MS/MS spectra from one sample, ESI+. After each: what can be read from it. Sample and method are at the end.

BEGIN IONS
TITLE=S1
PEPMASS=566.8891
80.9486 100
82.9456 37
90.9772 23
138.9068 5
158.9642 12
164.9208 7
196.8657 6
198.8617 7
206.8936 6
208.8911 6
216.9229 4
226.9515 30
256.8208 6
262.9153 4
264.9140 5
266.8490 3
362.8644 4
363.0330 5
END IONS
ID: Likely inorganic or metal-containing ion. Elutes at 1.0 min.

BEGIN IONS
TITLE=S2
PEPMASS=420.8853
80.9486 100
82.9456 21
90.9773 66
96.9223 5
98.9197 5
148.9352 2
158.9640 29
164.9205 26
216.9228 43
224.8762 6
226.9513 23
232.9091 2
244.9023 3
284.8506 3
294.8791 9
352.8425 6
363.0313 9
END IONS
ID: Likely inorganic or metal-containing ion. Elutes at 1.0 min.

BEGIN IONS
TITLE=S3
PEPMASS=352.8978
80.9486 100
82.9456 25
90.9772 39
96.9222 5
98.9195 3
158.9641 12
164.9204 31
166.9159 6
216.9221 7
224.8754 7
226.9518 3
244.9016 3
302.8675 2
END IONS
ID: Likely inorganic or metal-containing ion. Elutes at 1.0 min.

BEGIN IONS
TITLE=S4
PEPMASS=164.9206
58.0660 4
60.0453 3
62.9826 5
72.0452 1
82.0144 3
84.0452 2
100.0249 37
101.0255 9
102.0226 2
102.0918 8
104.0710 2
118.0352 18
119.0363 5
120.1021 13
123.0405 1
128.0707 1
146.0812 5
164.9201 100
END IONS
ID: Unknown. Elutes at 1.0 min.

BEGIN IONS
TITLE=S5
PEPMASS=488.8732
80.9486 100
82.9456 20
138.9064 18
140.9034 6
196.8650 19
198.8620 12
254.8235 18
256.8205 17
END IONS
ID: Likely inorganic or metal-containing ion. Elutes at 1.0 min.

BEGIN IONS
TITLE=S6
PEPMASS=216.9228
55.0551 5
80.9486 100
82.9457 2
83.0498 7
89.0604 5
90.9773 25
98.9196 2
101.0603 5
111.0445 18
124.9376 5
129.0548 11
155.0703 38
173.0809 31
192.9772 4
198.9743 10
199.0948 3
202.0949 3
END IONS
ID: Probably not a sample metabolite as such: salt cluster ion, C2H2O4ClNa4+. Elutes at 1.0 min.

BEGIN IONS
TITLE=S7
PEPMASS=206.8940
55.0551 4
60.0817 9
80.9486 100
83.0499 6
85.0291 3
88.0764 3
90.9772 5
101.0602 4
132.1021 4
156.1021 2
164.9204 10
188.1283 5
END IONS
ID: Probably not a sample metabolite as such: salt cluster ion, CHO2Cl2Na4+. Elutes at 1.0 min.

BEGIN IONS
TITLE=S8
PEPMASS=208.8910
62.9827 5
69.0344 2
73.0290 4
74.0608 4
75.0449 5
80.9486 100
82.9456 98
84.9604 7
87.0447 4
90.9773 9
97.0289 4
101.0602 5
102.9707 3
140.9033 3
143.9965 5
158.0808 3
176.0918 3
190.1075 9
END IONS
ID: Likely inorganic or metal-containing ion. A better scan would help confirm this. Elutes at 1.0 min.

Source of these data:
Source given for the study: environmental samples
Method: laboratory 12
Material: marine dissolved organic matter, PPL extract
Extract: PPL solid-phase extraction
Study: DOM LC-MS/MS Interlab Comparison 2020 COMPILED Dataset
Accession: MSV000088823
